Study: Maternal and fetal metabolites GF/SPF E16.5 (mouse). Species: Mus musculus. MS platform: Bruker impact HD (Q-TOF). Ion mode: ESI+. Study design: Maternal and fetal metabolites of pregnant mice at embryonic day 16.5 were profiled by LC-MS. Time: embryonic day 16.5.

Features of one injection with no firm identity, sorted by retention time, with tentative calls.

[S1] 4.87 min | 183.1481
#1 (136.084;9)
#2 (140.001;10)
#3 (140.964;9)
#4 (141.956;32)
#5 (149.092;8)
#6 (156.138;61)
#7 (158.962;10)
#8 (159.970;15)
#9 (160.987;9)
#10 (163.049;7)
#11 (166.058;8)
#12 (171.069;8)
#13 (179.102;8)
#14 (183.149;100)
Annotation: Composition C10H19N2O+; not identified further. A better scan would help confirm this.

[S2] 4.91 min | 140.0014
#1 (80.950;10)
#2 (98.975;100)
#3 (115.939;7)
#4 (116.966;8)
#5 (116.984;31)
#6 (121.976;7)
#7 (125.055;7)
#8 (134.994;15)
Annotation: Likely inorganic or metal-containing ion.

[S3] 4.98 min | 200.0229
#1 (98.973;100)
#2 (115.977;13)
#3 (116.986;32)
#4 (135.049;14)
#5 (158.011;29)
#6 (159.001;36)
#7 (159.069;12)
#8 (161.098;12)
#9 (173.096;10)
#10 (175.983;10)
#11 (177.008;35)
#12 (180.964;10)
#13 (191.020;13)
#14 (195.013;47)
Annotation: Probably not a sample metabolite as such: calcium adduct ion, CaC6H10NO4+.

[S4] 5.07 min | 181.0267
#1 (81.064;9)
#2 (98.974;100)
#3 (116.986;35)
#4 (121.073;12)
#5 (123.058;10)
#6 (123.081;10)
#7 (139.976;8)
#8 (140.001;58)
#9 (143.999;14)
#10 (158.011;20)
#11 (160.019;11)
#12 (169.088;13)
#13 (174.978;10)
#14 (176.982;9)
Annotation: Probably not a sample metabolite as such: calcium adduct ion, CaC6H9N2O2+.

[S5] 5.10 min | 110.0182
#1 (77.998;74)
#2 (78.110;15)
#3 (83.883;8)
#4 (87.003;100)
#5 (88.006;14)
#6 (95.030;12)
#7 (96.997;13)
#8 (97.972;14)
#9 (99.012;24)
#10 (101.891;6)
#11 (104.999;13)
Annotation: Probably not a sample metabolite as such: magnesium adduct ion, MgC2H7O2Na+. A better scan would help confirm this.

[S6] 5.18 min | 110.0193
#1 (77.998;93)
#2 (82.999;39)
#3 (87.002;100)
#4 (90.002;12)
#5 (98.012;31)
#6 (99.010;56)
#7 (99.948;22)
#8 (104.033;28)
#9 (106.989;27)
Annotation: Probably not a sample metabolite as such: magnesium adduct ion, MgC2H7O2Na+. A better scan would help confirm this.

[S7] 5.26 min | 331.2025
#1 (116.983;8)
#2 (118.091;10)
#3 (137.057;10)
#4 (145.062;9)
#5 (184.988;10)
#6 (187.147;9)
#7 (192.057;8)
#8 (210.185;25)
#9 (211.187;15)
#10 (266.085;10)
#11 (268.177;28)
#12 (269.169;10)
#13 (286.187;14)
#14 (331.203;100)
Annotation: Tentative composition C16H31N2O3S+. A better scan would help confirm this.

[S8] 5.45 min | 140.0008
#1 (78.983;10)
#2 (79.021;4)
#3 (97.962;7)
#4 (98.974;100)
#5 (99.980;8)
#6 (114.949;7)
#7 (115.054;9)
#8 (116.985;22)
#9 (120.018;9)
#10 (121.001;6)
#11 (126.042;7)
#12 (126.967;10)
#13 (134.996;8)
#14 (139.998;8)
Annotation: Probably not a sample metabolite as such: calcium adduct ion, CaC4H6NO2+.

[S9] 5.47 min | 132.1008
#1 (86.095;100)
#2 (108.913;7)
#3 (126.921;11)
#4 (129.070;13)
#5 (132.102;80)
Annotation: C6H14NO2+; most likely C6H13NO2 as [M+H]+. No structure assigned. A better scan would help confirm this.
Possible structures for C6H13NO2 [M+H]+ (probability): Leucine, CC(C)CC(N)C(=O)O 0.11; Isoleucine, CCC(C)C(N)C(=O)O 0.05; none of these 0.84
Peaks: 86.095: C5H12N+; 132.102: C6H14NO2+ (precursor)

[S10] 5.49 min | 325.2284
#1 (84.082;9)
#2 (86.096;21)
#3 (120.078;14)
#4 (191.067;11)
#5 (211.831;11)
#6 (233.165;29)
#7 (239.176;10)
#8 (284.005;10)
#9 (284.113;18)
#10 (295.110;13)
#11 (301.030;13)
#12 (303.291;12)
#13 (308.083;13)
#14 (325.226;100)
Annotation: Composition C21H29N2O+; not identified further.

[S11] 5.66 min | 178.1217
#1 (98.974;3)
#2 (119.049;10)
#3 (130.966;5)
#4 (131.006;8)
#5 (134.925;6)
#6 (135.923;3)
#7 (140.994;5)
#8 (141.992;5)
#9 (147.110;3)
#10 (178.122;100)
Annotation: Tentative composition C11H16NO+. A better scan would help confirm this.

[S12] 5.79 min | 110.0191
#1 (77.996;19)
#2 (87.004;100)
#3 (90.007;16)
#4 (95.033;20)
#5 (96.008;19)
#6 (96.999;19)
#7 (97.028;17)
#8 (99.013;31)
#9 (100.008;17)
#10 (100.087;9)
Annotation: Probably not a sample metabolite as such: magnesium adduct ion, MgC2H7O2Na+. A better scan would help confirm this.

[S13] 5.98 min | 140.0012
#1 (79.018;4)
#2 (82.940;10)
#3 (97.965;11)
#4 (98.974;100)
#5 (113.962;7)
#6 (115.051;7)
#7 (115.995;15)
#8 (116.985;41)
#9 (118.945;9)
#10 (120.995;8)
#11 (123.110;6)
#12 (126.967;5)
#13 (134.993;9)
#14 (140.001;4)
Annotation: Likely inorganic or metal-containing ion.

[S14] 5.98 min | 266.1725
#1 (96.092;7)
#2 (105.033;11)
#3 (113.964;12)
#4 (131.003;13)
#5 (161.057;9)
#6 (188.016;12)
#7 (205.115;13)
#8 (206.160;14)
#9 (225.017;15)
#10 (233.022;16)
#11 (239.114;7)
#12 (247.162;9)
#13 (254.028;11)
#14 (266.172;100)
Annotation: Composition C13H25NNaO3+; not identified further. Another ion of the same compound would help confirm this.

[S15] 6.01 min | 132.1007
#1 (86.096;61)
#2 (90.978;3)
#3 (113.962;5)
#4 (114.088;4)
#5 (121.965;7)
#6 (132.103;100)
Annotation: [M+H]+ of C6H13NO2; a weak lead is Leucine, CC(C)CC(N)C(=O)O or something close to it. Likely class: Carboxylic acids and derivatives.
Possible structures for C6H13NO2 [M+H]+ (probability): Leucine, CC(C)CC(N)C(=O)O 0.57; Isoleucine, CCC(C)C(N)C(=O)O 0.07; none of these 0.36
Peaks: 86.096: C5H12N+; 132.103: C6H14NO2+ (precursor)
